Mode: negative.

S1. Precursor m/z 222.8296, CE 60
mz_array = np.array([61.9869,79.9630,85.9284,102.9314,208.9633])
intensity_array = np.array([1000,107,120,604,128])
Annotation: Likely inorganic or metal-containing ion. A better scan would help confirm this. RT = 2.0 min

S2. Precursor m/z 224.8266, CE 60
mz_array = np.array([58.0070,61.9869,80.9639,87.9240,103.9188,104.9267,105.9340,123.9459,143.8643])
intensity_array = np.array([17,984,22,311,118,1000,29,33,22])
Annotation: Likely inorganic or metal-containing ion. RT = 2.0 min

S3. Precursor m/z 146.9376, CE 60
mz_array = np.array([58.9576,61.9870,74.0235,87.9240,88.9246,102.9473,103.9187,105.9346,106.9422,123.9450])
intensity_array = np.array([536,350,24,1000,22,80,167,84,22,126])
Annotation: Likely inorganic or metal-containing ion. RT = 2.0 min

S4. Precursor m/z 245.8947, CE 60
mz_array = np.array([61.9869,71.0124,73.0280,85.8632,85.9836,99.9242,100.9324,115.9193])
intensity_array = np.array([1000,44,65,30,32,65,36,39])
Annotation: Likely inorganic or metal-containing ion. RT = 2.1 min

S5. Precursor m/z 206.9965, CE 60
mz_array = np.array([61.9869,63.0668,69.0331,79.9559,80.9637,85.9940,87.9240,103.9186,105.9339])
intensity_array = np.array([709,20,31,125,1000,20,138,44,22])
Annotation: Likely inorganic or metal-containing ion. RT = 2.1 min

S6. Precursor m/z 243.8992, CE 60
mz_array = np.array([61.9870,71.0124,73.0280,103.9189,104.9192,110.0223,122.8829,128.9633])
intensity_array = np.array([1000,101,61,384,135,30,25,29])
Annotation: Likely inorganic or metal-containing ion. The spectrum may be mixed. RT = 2.2 min

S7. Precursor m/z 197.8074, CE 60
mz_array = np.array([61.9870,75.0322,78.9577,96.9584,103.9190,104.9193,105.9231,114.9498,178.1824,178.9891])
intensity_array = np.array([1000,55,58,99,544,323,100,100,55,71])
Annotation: Likely inorganic or metal-containing ion. RT = 2.2 min

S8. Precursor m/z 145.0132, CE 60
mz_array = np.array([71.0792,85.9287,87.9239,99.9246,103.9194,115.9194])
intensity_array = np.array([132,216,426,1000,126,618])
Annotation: Likely inorganic or metal-containing ion. RT = 2.2 min

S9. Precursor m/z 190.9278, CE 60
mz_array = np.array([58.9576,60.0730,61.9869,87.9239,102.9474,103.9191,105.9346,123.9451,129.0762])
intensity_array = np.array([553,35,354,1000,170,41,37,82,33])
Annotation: Likely inorganic or metal-containing ion. RT = 2.2 min

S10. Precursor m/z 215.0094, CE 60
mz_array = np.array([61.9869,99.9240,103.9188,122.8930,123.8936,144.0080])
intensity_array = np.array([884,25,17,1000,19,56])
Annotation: Likely inorganic or metal-containing ion. RT = 2.3 min

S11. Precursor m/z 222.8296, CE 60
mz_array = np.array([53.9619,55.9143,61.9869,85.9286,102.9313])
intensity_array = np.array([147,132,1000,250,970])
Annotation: Likely inorganic or metal-containing ion. A better scan would help confirm this. RT = 2.3 min

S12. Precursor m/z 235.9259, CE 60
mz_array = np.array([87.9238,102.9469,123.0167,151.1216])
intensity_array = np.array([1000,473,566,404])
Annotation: Likely inorganic or metal-containing ion. A better scan would help confirm this. RT = 2.3 min

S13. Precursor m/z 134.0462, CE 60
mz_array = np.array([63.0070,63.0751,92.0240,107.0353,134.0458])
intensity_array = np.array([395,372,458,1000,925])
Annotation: Best ion formula, uncertain: C4H8NO4-. RT = 2.3 min

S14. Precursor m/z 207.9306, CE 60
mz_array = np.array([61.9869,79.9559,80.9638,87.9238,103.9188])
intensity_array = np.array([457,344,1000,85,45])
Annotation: Likely inorganic or metal-containing ion. RT = 2.4 min

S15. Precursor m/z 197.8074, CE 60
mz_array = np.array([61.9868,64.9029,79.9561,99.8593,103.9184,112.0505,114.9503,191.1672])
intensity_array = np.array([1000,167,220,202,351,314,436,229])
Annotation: Likely inorganic or metal-containing ion. The spectrum may be mixed. RT = 2.4 min

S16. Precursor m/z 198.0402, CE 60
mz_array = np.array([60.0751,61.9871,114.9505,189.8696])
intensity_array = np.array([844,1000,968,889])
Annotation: Likely inorganic or metal-containing ion. RT = 2.6 min

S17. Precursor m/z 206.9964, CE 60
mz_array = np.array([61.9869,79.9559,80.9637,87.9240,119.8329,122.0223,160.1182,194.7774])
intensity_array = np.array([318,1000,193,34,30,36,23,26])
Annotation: Best ion formula, uncertain: C6H7O6S-. RT = 2.7 min

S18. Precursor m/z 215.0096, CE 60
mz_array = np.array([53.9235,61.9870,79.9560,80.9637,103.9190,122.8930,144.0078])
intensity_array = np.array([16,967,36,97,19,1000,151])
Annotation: Likely inorganic or metal-containing ion. The spectrum may be mixed. RT = 2.7 min

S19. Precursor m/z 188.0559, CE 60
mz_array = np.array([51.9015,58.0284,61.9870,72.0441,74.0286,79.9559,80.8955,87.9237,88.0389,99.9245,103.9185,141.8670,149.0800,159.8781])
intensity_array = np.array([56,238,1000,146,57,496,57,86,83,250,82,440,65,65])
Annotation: Best ion formula, uncertain: C7H10NO5-. A better scan would help confirm this. The spectrum may be mixed. RT = 2.7 min

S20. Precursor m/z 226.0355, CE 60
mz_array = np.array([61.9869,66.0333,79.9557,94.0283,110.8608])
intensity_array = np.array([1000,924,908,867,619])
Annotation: Likely inorganic or metal-containing ion. A better scan would help confirm this. RT = 2.8 min

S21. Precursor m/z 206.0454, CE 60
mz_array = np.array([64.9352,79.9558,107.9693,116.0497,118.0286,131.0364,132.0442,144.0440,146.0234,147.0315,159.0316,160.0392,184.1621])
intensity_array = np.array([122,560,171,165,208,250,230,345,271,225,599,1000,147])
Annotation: Best ion formula, uncertain: C10H8NO4-. RT = 3.0 min

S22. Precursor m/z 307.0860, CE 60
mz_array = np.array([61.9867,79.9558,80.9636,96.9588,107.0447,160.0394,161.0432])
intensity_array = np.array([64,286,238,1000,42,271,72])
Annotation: Composition C12H19O7S-; not identified further. A better scan would help confirm this. RT = 3.0 min

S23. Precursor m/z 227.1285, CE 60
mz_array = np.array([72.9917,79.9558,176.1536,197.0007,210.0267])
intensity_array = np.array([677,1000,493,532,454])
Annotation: Best ion formula, uncertain: C12H19O4-. Another ion of the same compound would help confirm this. Much of the strong signal is not assigned to this ion. RT = 3.2 min

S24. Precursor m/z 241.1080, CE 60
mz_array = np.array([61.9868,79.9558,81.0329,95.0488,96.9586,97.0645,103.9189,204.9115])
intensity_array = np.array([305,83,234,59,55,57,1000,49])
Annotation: Likely inorganic or metal-containing ion. RT = 3.2 min

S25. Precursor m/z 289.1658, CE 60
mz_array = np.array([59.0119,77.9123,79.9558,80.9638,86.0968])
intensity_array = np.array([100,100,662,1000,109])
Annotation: Best ion formula, uncertain: C14H25O6-. A better scan would help confirm this. Much of the strong signal is not assigned to this ion. RT = 3.2 min

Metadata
Organism or sample type: Rattus norvegicus
Mass spectrometer: Thermo Q Exactive Orbitrap
Health: healthy control
Treatment: normal saline (control)
Material: feces
Sample: duration: 2 weeks; chromatography: Reversed phase; ACQUITY UPLC HSS T3 (100 x 2.1mm, 1.8um); concentration: 0.90%
Dataset: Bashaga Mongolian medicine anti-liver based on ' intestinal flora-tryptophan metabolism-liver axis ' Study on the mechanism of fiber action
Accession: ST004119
